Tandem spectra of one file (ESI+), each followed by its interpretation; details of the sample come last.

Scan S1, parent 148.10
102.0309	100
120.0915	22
Likely inorganic or metal-containing ion. A better scan would help confirm this. (p = 0.77). Elutes at 9.0 min.

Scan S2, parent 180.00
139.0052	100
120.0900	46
Likely inorganic or metal-containing ion. A better scan would help confirm this. (p = 0.78). Elutes at 9.0 min.

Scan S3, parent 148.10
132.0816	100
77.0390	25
Likely inorganic or metal-containing ion. A better scan would help confirm this. (p = 0.78). Elutes at 8.9 min.

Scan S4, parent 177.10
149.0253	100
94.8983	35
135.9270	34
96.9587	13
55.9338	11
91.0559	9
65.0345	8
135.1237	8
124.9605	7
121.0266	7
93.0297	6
Likely inorganic or metal-containing ion. A better scan would help confirm this. (p = 0.78). Elutes at 8.9 min.

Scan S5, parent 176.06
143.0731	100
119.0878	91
Likely inorganic or metal-containing ion. A better scan would help confirm this. (p = 0.78). Elutes at 8.9 min.

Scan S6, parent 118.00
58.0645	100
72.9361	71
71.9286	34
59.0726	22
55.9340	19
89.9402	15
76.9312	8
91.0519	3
Likely inorganic or metal-containing ion. (p = 0.80). Elutes at 8.9 min.

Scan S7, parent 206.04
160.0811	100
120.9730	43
Likely inorganic or metal-containing ion. A better scan would help confirm this. (p = 0.78). Elutes at 8.9 min.

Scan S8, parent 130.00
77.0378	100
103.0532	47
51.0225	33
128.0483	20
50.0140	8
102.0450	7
Likely inorganic or metal-containing ion. A better scan would help confirm this. (p = 0.78). Elutes at 8.8 min.

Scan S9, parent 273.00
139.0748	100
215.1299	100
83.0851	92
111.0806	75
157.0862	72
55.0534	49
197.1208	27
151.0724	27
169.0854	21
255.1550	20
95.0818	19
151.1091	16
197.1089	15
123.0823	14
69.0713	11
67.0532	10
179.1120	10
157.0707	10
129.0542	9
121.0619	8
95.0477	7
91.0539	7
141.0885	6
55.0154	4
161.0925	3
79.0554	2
Likely inorganic or metal-containing ion. A better scan would help confirm this. (p = 0.78). Elutes at 9.0 min.

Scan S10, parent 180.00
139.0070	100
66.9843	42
Likely inorganic or metal-containing ion. A better scan would help confirm this. (p = 0.78). Elutes at 8.8 min.

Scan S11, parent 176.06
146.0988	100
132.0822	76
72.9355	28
Likely inorganic or metal-containing ion. A better scan would help confirm this. (p = 0.78). Elutes at 9.0 min.

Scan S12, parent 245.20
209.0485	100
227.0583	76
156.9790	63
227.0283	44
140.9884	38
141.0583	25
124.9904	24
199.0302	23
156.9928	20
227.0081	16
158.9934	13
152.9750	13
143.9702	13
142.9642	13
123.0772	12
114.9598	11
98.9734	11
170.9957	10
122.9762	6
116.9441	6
Likely inorganic or metal-containing ion. A better scan would help confirm this. (p = 0.78). Elutes at 9.0 min.

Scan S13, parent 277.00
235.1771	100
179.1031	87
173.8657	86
Likely inorganic or metal-containing ion. A better scan would help confirm this. (p = 0.78). Elutes at 8.9 min.

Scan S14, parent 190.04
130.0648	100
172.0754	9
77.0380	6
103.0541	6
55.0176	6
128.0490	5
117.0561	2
Likely inorganic or metal-containing ion. A better scan would help confirm this. (p = 0.78). Elutes at 8.8 min.

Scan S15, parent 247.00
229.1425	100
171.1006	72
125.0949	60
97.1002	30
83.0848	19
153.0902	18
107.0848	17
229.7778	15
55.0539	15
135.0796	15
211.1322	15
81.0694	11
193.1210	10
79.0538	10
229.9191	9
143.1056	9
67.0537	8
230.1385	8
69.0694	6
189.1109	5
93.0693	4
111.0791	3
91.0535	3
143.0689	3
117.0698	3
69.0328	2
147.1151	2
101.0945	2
Likely inorganic or metal-containing ion. A better scan would help confirm this. (p = 0.78). Elutes at 8.8 min.

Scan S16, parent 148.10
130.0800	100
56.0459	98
Likely inorganic or metal-containing ion. A better scan would help confirm this. (p = 0.77). Elutes at 8.8 min.

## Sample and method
Organism: Mus musculus
Instrument: ABI Sciex 5600 TripleTOF
Treatment: none (chow diet)
Material: serum
Genotype: wild type
Sample: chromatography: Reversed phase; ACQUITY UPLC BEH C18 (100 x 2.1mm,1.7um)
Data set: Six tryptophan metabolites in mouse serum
